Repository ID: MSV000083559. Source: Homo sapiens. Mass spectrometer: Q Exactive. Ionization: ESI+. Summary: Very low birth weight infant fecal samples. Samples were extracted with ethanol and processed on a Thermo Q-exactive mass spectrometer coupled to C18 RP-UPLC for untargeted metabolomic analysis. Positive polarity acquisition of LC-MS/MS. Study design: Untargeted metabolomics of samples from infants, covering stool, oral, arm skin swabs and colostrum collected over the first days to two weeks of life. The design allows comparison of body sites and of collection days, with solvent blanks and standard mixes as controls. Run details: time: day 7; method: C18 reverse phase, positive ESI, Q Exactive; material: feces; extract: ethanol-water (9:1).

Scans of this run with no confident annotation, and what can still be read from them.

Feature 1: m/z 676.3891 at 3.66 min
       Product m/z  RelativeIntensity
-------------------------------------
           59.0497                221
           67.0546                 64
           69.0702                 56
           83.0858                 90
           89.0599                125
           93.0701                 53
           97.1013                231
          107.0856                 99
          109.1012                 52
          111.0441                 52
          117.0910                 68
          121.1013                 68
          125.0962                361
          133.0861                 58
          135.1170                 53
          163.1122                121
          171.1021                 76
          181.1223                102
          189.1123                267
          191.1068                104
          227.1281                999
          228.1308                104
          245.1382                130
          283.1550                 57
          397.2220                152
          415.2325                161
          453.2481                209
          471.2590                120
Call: Fragments with one fitting formula: 171.1021 C9H15O3+, 163.1122 C11H15O+, 135.1170 C10H15+, 121.1013 C9H13+, 109.1012 C8H13+, 107.0856 C8H11+, 97.1013 C7H13+, 93.0701 C7H9+, 89.0599 C4H9O2+, 83.0858 C6H11+, 69.0702 C5H9+, 67.0546 C5H7+, 59.0497 C3H7O+. Candidate ion formulas, none certain: C33H58NO13+ (score 0.25, explains 96%). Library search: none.

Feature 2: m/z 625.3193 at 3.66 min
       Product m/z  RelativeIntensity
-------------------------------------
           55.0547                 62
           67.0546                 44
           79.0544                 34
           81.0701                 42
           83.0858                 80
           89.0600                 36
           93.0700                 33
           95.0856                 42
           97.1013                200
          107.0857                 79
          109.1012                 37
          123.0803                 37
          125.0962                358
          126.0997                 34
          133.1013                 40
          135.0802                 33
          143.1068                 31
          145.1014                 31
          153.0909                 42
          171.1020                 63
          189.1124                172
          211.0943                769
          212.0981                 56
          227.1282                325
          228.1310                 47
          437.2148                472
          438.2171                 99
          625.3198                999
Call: Ion formula probably C30H50NaO12+.
Fragment ions: 625.3198 precursor | 227.1282 C12H19O4+ | 211.0943 C9H16NaO4+ | 189.1124 C9H17O4+ | 171.1020 C9H15O3+ | 153.0909 C9H13O2+ | 145.1014 C11H13+ | 143.1068 C8H15O2+ | 135.0802 C9H11O+ | 133.1013 C10H13+ | 125.0962 C8H13O+ | 123.0803 C8H11O+ | 109.1012 C8H13+ | 107.0857 C8H11+ | 97.1013 C7H13+ | 95.0856 C7H11+ | 93.0700 C7H9+ | 89.0600 C4H9O2+ | 83.0858 C6H11+ | 81.0701 C6H9+ | 79.0544 C6H7+ | 67.0546 C5H7+ | 55.0547 C4H7+

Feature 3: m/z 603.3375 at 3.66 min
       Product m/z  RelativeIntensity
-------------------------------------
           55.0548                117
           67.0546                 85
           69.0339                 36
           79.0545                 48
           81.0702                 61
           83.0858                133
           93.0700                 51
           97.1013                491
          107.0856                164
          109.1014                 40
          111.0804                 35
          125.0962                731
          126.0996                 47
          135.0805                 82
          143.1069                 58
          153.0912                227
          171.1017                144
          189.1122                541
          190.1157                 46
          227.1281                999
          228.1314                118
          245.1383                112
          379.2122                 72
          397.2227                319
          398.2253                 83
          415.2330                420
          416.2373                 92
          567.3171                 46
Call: Ion formula probably C30H51O12+.
Fragment ions: 567.3171 C30H47O10+ | 415.2330 C21H35O8+ | 397.2227 C21H33O7+ | 379.2122 C21H31O6+ | 245.1383 C12H21O5+ | 227.1281 C12H19O4+ | 189.1122 C9H17O4+ | 171.1017 C9H15O3+ | 153.0912 C9H13O2+ | 143.1069 C8H15O2+ | 135.0805 C9H11O+ | 125.0962 C8H13O+ | 109.1014 C8H13+ | 107.0856 C8H11+ | 97.1013 C7H13+ | 93.0700 C7H9+ | 83.0858 C6H11+ | 81.0702 C6H9+ | 79.0545 C6H7+ | 67.0546 C5H7+ | 55.0548 C4H7+

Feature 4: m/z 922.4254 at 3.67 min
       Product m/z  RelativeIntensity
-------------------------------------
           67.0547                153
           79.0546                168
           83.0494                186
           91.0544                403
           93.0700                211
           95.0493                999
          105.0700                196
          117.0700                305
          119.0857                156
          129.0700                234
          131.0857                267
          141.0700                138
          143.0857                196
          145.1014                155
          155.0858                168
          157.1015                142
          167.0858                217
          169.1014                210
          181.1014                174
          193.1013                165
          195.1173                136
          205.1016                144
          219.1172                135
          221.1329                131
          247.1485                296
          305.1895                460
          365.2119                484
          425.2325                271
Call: Fragments with one fitting formula: 169.1014 C13H13+, 157.1015 C12H13+, 155.0858 C12H11+, 145.1014 C11H13+, 143.0857 C11H11+, 141.0700 C11H9+, 131.0857 C10H11+, 129.0700 C10H9+, 119.0857 C9H11+, 117.0700 C9H9+, 105.0700 C8H9+, 93.0700 C7H9+, 91.0544 C7H7+, 83.0494 C5H7O+, 79.0546 C6H7+, 67.0547 C5H7+. Formula: undetermined. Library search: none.

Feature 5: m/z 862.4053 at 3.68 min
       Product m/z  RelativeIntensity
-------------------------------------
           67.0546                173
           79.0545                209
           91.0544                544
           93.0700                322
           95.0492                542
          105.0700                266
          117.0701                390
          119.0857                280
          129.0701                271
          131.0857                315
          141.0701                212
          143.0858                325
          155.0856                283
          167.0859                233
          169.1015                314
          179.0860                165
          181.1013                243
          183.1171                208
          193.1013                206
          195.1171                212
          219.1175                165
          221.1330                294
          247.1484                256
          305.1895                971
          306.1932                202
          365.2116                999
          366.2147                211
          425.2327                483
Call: Fragments with one fitting formula: 169.1015 C13H13+, 155.0856 C12H11+, 143.0858 C11H11+, 141.0701 C11H9+, 131.0857 C10H11+, 129.0701 C10H9+, 119.0857 C9H11+, 117.0701 C9H9+, 105.0700 C8H9+, 93.0700 C7H9+, 91.0544 C7H7+, 79.0545 C6H7+, 67.0546 C5H7+. Formula: undetermined. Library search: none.

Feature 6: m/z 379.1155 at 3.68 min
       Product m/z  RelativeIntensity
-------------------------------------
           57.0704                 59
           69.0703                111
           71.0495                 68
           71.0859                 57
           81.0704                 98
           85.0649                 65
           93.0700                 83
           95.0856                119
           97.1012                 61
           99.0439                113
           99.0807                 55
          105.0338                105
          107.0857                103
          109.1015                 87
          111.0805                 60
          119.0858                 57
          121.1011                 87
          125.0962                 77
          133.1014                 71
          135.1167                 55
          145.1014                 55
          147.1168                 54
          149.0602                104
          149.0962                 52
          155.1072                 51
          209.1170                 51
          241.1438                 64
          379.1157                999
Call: Ion formula probably C20H20NaO6+. Estimated probability 0.56.
Fragment ions: 379.1157 precursor | 209.1170 C12H17O3+ | 155.1072 C9H15O2+ | 149.0962 C10H13O+ | 149.0602 C9H9O2+ | 147.1168 C11H15+ | 145.1014 C11H13+ | 135.1167 C10H15+ | 133.1014 C10H13+ | 125.0962 C8H13O+ | 121.1011 C9H13+ | 119.0858 C9H11+ | 111.0805 C7H11O+ | 109.1015 C8H13+ | 107.0857 C8H11+ | 105.0338 C7H5O+ | 99.0807 C6H11O+ | 99.0439 C5H7O2+ | 97.1012 C7H13+ | 95.0856 C7H11+ | 93.0700 C7H9+ | 85.0649 C5H9O+ | 81.0704 C6H9+ | 71.0859 C5H11+ | 71.0495 C4H7O+ | 69.0703 C5H9+ | 57.0704 C4H9+

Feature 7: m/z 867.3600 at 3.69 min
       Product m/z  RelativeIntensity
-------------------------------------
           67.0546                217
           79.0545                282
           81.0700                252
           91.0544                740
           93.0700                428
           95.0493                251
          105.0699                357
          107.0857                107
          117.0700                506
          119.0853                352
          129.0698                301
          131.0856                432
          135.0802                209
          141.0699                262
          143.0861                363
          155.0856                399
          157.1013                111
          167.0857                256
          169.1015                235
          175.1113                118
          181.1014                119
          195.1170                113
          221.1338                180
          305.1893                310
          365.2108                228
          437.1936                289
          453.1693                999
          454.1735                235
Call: Fragments with one fitting formula: 169.1015 C13H13+, 157.1013 C12H13+, 155.0856 C12H11+, 143.0861 C11H11+, 141.0699 C11H9+, 131.0856 C10H11+, 129.0698 C10H9+, 119.0853 C9H11+, 117.0700 C9H9+, 107.0857 C8H11+, 105.0699 C8H9+, 93.0700 C7H9+, 91.0544 C7H7+, 81.0700 C6H9+, 79.0545 C6H7+, 67.0546 C5H7+. Formula: undetermined. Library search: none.

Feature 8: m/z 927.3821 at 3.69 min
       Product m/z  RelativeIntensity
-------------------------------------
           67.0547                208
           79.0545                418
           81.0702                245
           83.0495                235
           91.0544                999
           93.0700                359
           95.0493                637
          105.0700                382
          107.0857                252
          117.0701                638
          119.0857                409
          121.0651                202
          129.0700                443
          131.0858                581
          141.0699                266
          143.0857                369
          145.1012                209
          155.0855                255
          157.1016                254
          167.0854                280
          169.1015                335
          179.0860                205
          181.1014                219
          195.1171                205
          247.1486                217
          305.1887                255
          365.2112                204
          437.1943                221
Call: Fragments with one fitting formula: 169.1015 C13H13+, 157.1016 C12H13+, 155.0855 C12H11+, 145.1012 C11H13+, 143.0857 C11H11+, 141.0699 C11H9+, 131.0858 C10H11+, 129.0700 C10H9+, 121.0651 C8H9O+, 119.0857 C9H11+, 117.0701 C9H9+, 107.0857 C8H11+, 105.0700 C8H9+, 93.0700 C7H9+, 91.0544 C7H7+, 83.0495 C5H7O+, 81.0702 C6H9+, 79.0545 C6H7+, 67.0547 C5H7+. Formula: undetermined. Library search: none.

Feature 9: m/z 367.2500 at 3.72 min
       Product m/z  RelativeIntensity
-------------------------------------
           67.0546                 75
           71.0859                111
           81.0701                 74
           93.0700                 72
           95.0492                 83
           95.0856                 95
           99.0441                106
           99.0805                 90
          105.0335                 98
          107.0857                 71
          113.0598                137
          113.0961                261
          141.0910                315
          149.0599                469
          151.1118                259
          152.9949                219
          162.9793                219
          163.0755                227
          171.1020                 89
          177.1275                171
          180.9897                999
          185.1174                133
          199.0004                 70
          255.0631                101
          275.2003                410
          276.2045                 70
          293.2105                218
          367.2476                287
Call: Likely formula C21H34O5 ([M+H]+, ion C21H35O5+). A better scan would help confirm this. Estimated probability 0.74.
Fragment ions: 367.2476 precursor | 293.2105 C18H29O3+ | 275.2003 C18H27O2+ | 185.1174 C10H17O3+ | 177.1275 C12H17O+ | 171.1020 C9H15O3+ | 163.0755 C10H11O2+ | 151.1118 C10H15O+ | 149.0599 C9H9O2+ | 141.0910 C8H13O2+ | 113.0961 C7H13O+ | 113.0598 C6H9O2+ | 107.0857 C8H11+ | 105.0335 C7H5O+ | 99.0805 C6H11O+ | 99.0441 C5H7O2+ | 95.0856 C7H11+ | 95.0492 C6H7O+ | 93.0700 C7H9+ | 81.0701 C6H9+ | 71.0859 C5H11+ | 67.0546 C5H7+

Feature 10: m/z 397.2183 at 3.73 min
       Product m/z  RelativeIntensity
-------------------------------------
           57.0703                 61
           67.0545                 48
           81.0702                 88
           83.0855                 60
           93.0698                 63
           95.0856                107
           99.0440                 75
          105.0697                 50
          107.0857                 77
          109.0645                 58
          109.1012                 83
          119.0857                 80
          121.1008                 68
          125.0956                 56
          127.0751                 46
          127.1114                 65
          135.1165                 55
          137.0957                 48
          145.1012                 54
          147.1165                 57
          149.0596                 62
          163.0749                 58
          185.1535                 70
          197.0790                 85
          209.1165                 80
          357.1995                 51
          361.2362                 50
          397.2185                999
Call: Fragments with one fitting formula: 147.1165 C11H15+, 145.1012 C11H13+, 135.1165 C10H15+, 121.1008 C9H13+, 119.0857 C9H11+, 109.1012 C8H13+, 107.0857 C8H11+, 105.0697 C8H9+, 95.0856 C7H11+, 93.0698 C7H9+, 83.0855 C6H11+, 81.0702 C6H9+, 67.0545 C5H7+, 57.0703 C4H9+. Formula: undetermined. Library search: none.

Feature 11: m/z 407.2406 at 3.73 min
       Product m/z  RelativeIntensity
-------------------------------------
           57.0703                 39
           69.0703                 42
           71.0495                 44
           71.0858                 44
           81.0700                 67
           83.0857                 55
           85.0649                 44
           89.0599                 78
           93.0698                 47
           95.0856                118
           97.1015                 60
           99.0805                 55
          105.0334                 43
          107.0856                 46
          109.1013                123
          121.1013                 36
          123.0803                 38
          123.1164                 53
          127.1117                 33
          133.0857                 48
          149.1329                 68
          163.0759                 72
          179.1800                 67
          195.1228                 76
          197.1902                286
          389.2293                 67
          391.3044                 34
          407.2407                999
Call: Ion formula probably C21H36NaO6+. Estimated probability 0.64.
Fragment ions: 407.2407 precursor | 389.2293 C21H34NaO5+ | 197.1902 C13H25O+ | 195.1228 C8H19O5+ | 179.1800 C13H23+ | 163.0759 C10H11O2+ | 149.1329 C11H17+ | 127.1117 C8H15O+ | 123.1164 C9H15+ | 123.0803 C8H11O+ | 121.1013 C9H13+ | 109.1013 C8H13+ | 107.0856 C8H11+ | 105.0334 C7H5O+ | 99.0805 C6H11O+ | 97.1015 C7H13+ | 95.0856 C7H11+ | 93.0698 C7H9+ | 85.0649 C5H9O+ | 83.0857 C6H11+ | 81.0700 C6H9+ | 71.0858 C5H11+ | 71.0495 C4H7O+ | 69.0703 C5H9+ | 57.0703 C4H9+

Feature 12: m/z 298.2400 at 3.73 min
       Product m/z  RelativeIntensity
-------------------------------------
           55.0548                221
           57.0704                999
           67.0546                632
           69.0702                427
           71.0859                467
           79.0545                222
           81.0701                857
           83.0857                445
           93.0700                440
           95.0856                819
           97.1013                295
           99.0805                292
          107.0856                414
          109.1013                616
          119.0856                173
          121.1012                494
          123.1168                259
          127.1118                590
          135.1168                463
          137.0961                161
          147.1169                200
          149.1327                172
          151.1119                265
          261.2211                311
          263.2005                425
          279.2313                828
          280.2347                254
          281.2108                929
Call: Fragments with one fitting formula: 97.1013 C7H13+, 95.0856 C7H11+, 93.0700 C7H9+, 83.0857 C6H11+, 81.0701 C6H9+, 79.0545 C6H7+, 71.0859 C5H11+, 69.0702 C5H9+, 67.0546 C5H7+, 57.0704 C4H9+, 55.0548 C4H7+. Formula: undetermined. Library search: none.

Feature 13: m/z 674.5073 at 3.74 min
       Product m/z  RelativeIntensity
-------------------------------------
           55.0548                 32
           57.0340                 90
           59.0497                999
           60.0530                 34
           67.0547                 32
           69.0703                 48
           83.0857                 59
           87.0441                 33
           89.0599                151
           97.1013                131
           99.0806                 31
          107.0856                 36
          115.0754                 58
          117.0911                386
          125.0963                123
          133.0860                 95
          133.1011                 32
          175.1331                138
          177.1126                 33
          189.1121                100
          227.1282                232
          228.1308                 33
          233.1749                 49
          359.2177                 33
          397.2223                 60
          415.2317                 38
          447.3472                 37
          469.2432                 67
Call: [M+NH4]+ of C33H68O12, probably PPG (11), CC(O)COC(C)COC(C)COC(C)COC(C)COC(C)COC(C)COC(C)COC(C)COC(C)COC(C)CO. Estimated probability 0.88.
Structure candidates for C33H68O12 [M+NH4]+, most likely first: PPG (11), CC(O)COC(C)COC(C)COC(C)COC(C)COC(C)COC(C)COC(C)COC(C)COC(C)COC(C)CO (88%) | not listed (12%)
Fragment ions: 233.1749 C12H25O4+ | 227.1282 C12H19O4+ | 189.1121 C9H17O4+ | 175.1331 C9H19O3+ | 133.0860 C6H13O3+ | 125.0963 C8H13O+ | 117.0911 C6H13O2+ | 115.0754 C6H11O2+ | 97.1013 C7H13+ | 89.0599 C4H9O2+ from *COC(C)CO | 83.0857 C6H11+ | 69.0703 C5H9+ | 59.0497 C3H7O+ | 57.0340 C3H5O+

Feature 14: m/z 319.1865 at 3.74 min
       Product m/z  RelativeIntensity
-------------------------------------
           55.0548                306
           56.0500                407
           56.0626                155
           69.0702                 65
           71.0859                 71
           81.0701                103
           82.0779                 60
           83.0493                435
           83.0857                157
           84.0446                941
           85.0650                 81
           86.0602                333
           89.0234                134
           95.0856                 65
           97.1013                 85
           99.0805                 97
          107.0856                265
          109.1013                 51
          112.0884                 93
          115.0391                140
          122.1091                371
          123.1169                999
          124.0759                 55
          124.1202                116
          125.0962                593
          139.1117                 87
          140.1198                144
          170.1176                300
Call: Likely formula C14H23NO6 ([M+NH4]+, ion C14H27N2O6+). This ion alone may not settle the call. Estimated probability 0.83.
Fragment ions: 170.1176 C9H16NO2+ | 139.1117 C9H15O+ | 125.0962 C8H13O+ | 124.0759 C7H10NO+ | 123.1169 C9H15+ | 115.0391 C5H7O3+ | 109.1013 C8H13+ | 107.0856 C8H11+ | 99.0805 C6H11O+ | 97.1013 C7H13+ | 95.0856 C7H11+ | 89.0234 C3H5O3+ | 86.0602 C4H8NO+ | 85.0650 C5H9O+ | 84.0446 C4H6NO+ | 83.0857 C6H11+ | 83.0493 C5H7O+ | 81.0701 C6H9+ | 71.0859 C5H11+ | 69.0702 C5H9+ | 56.0500 C3H6N+ | 55.0548 C4H7+

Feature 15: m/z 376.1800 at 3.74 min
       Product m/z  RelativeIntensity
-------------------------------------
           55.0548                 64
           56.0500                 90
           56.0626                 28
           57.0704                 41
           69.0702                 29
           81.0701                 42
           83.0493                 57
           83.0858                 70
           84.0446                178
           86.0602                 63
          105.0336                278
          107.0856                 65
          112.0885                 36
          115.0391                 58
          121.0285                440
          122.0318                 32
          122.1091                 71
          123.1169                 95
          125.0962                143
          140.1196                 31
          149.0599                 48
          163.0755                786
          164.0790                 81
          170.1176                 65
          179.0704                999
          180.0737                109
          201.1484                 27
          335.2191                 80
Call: Fragments with one fitting formula: 123.1169 C9H15+, 115.0391 C5H7O3+, 107.0856 C8H11+, 86.0602 C4H8NO+, 84.0446 C4H6NO+, 83.0858 C6H11+, 83.0493 C5H7O+, 56.0500 C3H6N+, 55.0548 C4H7+. Formula: undetermined. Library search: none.

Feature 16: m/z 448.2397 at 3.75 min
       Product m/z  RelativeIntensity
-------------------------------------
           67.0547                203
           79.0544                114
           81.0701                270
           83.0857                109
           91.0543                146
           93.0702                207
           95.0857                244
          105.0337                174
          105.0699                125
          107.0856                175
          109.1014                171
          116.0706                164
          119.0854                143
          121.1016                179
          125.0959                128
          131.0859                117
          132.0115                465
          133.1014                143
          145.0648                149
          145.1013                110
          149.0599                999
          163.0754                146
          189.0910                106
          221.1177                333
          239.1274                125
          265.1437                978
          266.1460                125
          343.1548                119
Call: Fragments with one fitting formula: 145.1013 C11H13+, 133.1014 C10H13+, 131.0859 C10H11+, 121.1016 C9H13+, 119.0854 C9H11+, 116.0706 C5H10NO2+, 109.1014 C8H13+, 107.0856 C8H11+, 105.0699 C8H9+, 95.0857 C7H11+, 93.0702 C7H9+, 91.0543 C7H7+, 83.0857 C6H11+, 81.0701 C6H9+, 79.0544 C6H7+, 67.0547 C5H7+. Formula: undetermined. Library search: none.

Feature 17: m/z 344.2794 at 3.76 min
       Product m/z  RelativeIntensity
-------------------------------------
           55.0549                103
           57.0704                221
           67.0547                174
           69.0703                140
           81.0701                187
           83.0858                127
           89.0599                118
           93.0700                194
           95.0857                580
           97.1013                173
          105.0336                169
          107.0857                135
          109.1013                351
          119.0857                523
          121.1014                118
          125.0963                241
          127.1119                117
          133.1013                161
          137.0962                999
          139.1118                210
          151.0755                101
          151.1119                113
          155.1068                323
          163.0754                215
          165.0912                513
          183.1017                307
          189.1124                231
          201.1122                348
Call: Ion formula probably C19H38NO4+. Estimated probability 0.60.
Fragment ions: 201.1122 C10H17O4+ | 189.1124 C9H17O4+ | 183.1017 C10H15O3+ | 165.0912 C10H13O2+ | 163.0754 C10H11O2+ | 155.1068 C9H15O2+ | 151.1119 C10H15O+ | 151.0755 C9H11O2+ | 139.1118 C9H15O+ | 137.0962 C9H13O+ | 133.1013 C10H13+ | 127.1119 C8H15O+ | 125.0963 C8H13O+ | 121.1014 C9H13+ | 119.0857 C9H11+ | 109.1013 C8H13+ | 107.0857 C8H11+ | 105.0336 C7H5O+ | 97.1013 C7H13+ | 95.0857 C7H11+ | 93.0700 C7H9+ | 83.0858 C6H11+ | 81.0701 C6H9+ | 69.0703 C5H9+ | 67.0547 C5H7+ | 57.0704 C4H9+ | 55.0549 C4H7+

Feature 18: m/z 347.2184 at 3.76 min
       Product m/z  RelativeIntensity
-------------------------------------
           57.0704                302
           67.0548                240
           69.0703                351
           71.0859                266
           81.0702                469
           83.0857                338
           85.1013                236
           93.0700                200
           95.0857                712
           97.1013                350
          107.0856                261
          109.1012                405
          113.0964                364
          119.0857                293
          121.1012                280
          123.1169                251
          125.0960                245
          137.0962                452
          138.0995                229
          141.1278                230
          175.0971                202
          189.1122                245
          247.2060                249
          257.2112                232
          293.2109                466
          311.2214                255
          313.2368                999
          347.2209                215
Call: Likely formula C19H32O4 ([M+Na]+, ion C19H32NaO4+). A better scan would help confirm this. Estimated probability 0.74.
Fragment ions: 347.2209 precursor | 293.2109 C18H29O3+ | 257.2112 C15H29O3+ | 247.2060 C17H27O+ | 189.1122 C9H17O4+ | 175.0971 C8H15O4+ | 141.1278 C9H17O+ | 137.0962 C9H13O+ | 125.0960 C8H13O+ | 123.1169 C9H15+ | 121.1012 C9H13+ | 119.0857 C9H11+ | 113.0964 C7H13O+ | 109.1012 C8H13+ | 107.0856 C8H11+ | 97.1013 C7H13+ | 95.0857 C7H11+ | 93.0700 C7H9+ | 85.1013 C6H13+ | 83.0857 C6H11+ | 81.0702 C6H9+ | 71.0859 C5H11+ | 69.0703 C5H9+ | 67.0548 C5H7+ | 57.0704 C4H9+

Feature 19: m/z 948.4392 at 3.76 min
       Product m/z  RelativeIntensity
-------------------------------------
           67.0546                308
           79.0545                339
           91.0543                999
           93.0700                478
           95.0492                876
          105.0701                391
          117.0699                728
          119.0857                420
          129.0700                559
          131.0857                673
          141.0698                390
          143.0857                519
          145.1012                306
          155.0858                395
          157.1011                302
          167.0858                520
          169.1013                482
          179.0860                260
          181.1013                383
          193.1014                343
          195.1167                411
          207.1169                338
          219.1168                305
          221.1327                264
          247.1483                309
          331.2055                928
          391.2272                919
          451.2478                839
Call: Fragments with one fitting formula: 169.1013 C13H13+, 157.1011 C12H13+, 155.0858 C12H11+, 145.1012 C11H13+, 143.0857 C11H11+, 141.0698 C11H9+, 131.0857 C10H11+, 129.0700 C10H9+, 119.0857 C9H11+, 117.0699 C9H9+, 105.0701 C8H9+, 93.0700 C7H9+, 91.0543 C7H7+, 79.0545 C6H7+, 67.0546 C5H7+. Formula: undetermined. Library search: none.
